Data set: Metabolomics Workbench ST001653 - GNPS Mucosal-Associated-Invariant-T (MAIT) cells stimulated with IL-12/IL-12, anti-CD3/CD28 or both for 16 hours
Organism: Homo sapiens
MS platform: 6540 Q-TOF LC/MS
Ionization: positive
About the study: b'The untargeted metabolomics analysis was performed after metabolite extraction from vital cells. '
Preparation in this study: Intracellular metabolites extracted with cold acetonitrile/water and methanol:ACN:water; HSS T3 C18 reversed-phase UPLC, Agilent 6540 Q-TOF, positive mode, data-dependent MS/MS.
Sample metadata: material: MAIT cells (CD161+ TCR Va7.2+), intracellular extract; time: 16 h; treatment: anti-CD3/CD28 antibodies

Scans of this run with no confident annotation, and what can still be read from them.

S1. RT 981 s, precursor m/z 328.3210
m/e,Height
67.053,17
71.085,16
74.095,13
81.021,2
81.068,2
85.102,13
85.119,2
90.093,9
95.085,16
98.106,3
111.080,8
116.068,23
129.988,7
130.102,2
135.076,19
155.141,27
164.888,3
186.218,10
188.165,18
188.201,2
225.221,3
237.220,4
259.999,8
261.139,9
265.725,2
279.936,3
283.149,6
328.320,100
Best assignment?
Fragments: 188.165 C10H22NO2+, 95.085 C7H11+, 71.085 C5H11+. C20H42NO2+; most likely C20H41NO2 as [M+H]+. No structure assigned.

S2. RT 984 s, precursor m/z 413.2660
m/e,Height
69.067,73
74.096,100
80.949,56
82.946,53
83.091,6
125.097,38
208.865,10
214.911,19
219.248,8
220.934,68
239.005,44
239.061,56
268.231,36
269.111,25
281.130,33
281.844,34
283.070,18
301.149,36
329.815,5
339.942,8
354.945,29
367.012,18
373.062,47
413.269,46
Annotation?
Small ions: 125.097 C8H13O+, 74.096 C4H12N+.

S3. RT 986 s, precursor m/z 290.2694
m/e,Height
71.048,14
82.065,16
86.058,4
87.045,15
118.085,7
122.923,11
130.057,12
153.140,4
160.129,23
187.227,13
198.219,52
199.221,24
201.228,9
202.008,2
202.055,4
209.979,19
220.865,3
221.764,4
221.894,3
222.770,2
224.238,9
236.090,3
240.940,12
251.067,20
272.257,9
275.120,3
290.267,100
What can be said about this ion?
Ion formula probably C16H36NO3+. This scan alone may not settle the call.

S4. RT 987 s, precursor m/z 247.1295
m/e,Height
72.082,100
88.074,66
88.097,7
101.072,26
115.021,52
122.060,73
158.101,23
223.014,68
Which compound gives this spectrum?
Precursor loses C6H10O4 to 101.072. Small ions: 72.082 C4H10N+.

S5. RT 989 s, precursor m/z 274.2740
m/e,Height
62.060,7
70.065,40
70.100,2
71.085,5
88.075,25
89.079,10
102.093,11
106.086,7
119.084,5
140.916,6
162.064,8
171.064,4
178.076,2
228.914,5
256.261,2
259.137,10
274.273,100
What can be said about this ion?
Fragment formulas: 106.086 C4H12NO2+, 88.075 C4H10NO+, 71.085 C5H11+, 70.065 C4H8N+, 62.060 C2H8NO+. [M+H]+ of C16H35NO2; a weak lead is Lauryldiethanolamine, CCCCCCCCCCCCN(CCO)CCO or something close to it. (p = 0.65).
Ranked candidates: Lauryldiethanolamine, CCCCCCCCCCCCN(CCO)CCO as [M+H]+, p=43%; Palmitic acid, CCCCCCCCCCCCCCCC(=O)O as [M+NH4]+, p=11%; something else, p=46%

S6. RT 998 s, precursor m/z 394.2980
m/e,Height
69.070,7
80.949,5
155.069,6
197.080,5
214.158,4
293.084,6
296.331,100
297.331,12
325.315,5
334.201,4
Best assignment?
Small ions: 69.070 C5H9+. Tentative formulas, best first: C20H44NO4S+ (39% of fragment height).

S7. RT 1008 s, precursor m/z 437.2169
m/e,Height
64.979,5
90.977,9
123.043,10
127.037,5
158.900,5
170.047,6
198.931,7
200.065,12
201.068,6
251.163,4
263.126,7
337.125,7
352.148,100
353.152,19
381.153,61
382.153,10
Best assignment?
Precursor loses C4H8 to 381.153. Peaks explained: 381.153 C17H26NaO8+, 123.043 C7H7O2+. Ion formula probably C21H34NaO8+. (p = 0.61)

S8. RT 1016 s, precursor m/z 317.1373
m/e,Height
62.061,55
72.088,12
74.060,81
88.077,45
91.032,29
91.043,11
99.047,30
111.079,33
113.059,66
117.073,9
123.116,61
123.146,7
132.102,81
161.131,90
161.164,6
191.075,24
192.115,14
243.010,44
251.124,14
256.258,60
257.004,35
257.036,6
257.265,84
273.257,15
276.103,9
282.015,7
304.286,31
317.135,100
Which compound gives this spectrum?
Small ions: 161.164 C8H21N2O+, 132.102 C6H14NO2+, 123.116 C9H15+, 74.060 C3H8NO+, 62.061 C2H8NO+.

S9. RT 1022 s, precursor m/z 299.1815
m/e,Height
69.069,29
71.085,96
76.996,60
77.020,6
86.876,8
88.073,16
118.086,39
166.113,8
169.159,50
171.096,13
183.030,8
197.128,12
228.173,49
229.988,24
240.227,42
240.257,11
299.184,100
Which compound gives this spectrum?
Small ions: 118.086 C5H12NO2+, 71.085 C5H11+, 69.069 C5H9+.

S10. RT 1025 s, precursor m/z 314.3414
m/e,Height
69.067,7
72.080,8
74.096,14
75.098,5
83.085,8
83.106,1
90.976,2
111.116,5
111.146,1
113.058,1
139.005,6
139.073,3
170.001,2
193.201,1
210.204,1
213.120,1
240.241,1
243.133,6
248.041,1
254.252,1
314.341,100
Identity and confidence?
Main product ions: 83.085 C6H11+, 74.096 C4H12N+, 72.080 C4H10N+. Ion formula probably C20H44NO+.

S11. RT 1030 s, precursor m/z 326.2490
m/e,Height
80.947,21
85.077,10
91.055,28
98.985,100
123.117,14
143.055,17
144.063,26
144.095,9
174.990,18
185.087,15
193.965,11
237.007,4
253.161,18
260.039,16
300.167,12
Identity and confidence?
Small ions: 123.117 C9H15+, 91.055 C7H7+, 85.077 C4H9N2+.

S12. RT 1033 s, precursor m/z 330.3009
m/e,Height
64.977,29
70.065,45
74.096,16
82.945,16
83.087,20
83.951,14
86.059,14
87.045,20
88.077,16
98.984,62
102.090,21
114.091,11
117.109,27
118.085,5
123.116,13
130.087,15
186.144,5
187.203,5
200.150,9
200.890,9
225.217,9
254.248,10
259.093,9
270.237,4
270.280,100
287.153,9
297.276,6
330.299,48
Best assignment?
Precursor loses C2H4O2 to 270.280. Assigned ions: 270.280 C17H36NO+, 102.090 C5H12NO+, 87.045 C4H7O2+, 70.065 C4H8N+. Ion formula probably C19H40NO3+. (p = 0.84).
Ranked candidates: 3-(3-dodecoxypropylamino)butanoic acid, CCCCCCCCCCCCOCCCNC(C)CC(=O)O as [M+H]+, p=14%; Methyl 10-oxooctadecanoate, CCCCCCCCC(=O)CCCCCCCCC(=O)OC as [M+NH4]+, p=5%; 3-[3-(11-methyldodecoxy)propylamino]propanoic acid, CC(C)CCCCCCCCCCOCCCNCCC(=O)O as [M+H]+, p=3%; something else, p=78%

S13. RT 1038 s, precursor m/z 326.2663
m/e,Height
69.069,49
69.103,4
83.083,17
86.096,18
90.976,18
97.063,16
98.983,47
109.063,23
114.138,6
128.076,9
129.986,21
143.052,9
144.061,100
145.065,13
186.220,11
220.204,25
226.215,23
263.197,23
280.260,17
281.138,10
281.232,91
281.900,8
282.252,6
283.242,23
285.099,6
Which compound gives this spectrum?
Precursor loses CH2O2 to 280.260. Ion formula probably C17H37NNaO3+. This ion alone may not settle the call.

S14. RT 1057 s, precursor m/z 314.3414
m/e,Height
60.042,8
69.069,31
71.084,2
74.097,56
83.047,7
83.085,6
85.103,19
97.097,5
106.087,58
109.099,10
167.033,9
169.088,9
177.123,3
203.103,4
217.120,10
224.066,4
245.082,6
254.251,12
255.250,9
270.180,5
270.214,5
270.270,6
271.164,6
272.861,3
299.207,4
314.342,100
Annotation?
Peaks explained: 83.085 C6H11+, 74.097 C4H12N+, 69.069 C5H9+. Ion formula probably C20H44NO+.

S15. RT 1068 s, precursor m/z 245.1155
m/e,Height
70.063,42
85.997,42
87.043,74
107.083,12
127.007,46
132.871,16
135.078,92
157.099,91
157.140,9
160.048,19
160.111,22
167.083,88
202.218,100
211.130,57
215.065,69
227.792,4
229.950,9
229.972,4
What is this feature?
Small ions: 87.043 C4H7O2+.

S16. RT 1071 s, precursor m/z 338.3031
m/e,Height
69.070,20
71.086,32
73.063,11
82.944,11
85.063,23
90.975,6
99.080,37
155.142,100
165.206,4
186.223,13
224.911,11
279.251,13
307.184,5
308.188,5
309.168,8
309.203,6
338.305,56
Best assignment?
Small ions: 71.086 C5H11+, 69.070 C5H9+. Tentative formulas, best first: C21H40NO2+ (40% of fragment height).

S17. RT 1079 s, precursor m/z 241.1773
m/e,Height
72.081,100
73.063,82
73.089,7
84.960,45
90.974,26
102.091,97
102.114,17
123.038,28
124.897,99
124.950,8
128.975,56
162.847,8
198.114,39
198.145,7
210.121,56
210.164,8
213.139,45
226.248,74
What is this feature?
No confident match or formula.

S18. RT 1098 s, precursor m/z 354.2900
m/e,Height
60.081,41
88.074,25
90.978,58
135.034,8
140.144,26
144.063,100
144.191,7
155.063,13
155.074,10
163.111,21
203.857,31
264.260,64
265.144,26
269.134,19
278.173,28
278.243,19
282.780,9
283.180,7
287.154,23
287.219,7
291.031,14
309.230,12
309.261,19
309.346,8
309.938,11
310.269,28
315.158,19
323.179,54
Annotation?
Small ions: 140.144 C9H18N+, 60.081 C3H10N+.

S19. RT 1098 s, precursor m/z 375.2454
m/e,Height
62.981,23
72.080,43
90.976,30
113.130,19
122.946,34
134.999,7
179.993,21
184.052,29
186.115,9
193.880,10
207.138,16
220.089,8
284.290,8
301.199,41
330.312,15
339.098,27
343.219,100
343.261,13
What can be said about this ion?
Precursor loses CH4O to 343.219. Small ions: 72.080 C4H10N+.
